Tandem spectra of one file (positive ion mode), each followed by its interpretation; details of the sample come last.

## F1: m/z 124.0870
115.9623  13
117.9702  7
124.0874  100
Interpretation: Best ion formula, uncertain: C6H10N3+. This scan alone may not settle the call. tR 790 s.

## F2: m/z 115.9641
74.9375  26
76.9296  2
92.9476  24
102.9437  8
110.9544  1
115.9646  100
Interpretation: Likely inorganic or metal-containing ion. Estimated probability 0.80. tR 796 s.

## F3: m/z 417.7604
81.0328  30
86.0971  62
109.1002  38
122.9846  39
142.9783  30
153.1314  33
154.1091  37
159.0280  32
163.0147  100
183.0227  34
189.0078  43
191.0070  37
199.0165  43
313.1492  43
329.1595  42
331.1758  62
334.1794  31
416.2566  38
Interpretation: Small ions: 86.0971 C5H12N+. No confident formula. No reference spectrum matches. tR 795 s.

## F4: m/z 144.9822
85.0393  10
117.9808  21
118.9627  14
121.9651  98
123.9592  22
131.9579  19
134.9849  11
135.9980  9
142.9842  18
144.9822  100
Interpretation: Likely inorganic or metal-containing ion. Estimated probability 0.80. tR 790 s.

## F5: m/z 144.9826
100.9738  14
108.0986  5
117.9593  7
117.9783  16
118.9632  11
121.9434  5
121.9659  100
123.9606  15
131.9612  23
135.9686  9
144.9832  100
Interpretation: Likely inorganic or metal-containing ion. Estimated probability 0.80. tR 791 s.

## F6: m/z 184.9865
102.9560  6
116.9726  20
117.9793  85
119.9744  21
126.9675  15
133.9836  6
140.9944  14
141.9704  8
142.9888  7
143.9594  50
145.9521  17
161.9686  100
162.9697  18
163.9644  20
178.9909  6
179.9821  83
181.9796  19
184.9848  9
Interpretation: Likely inorganic or metal-containing ion. Estimated probability 0.80. tR 795 s.

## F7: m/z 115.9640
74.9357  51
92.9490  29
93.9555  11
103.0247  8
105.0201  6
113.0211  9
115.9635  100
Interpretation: Likely inorganic or metal-containing ion. This scan alone may not settle the call. Estimated probability 0.78. tR 794 s.

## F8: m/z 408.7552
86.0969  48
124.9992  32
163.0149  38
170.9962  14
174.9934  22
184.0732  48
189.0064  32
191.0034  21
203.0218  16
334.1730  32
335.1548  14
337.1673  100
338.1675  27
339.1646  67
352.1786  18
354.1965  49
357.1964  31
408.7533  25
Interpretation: Small ions: 86.0969 C5H12N+. No confident formula. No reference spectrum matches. tR 795 s.

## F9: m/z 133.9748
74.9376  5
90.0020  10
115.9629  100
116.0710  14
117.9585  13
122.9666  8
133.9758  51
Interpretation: Likely inorganic or metal-containing ion. Estimated probability 0.80. tR 794 s.

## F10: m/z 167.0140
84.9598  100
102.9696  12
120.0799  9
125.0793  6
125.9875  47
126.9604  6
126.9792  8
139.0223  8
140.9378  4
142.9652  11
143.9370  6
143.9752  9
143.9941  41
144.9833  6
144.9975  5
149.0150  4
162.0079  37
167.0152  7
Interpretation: Likely inorganic or metal-containing ion. Estimated probability 0.80. tR 800 s.

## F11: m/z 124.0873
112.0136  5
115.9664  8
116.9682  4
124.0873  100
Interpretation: Best ion formula, uncertain: C6H10N3+. tR 792 s.

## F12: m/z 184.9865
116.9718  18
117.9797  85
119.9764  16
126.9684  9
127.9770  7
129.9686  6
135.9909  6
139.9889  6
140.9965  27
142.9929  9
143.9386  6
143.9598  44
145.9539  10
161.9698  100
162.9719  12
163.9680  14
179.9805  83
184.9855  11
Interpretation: Likely inorganic or metal-containing ion. Estimated probability 0.80. tR 798 s.

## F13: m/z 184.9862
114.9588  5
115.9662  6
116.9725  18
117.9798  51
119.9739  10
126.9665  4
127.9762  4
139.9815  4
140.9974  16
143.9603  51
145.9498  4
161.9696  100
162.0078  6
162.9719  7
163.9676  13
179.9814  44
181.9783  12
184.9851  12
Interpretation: Likely inorganic or metal-containing ion. Estimated probability 0.80. tR 796 s.

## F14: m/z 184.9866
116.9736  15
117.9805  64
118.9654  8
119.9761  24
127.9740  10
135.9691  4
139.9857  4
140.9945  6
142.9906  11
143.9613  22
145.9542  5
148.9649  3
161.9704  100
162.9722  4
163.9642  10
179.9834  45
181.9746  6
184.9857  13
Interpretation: Likely inorganic or metal-containing ion. Estimated probability 0.80. tR 797 s.

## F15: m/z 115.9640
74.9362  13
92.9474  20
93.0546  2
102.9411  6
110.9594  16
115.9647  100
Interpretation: Likely inorganic or metal-containing ion. Estimated probability 0.80. tR 795 s.

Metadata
Source: Mus musculus
Mass spectrometer: Bruker impact HD (Q-TOF)
Preparation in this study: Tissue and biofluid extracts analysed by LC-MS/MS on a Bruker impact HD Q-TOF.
Time: embryonic day 17.5
Treatment: poly(I:C) (maternal immune stimulation)
Material: fetal liver
Project: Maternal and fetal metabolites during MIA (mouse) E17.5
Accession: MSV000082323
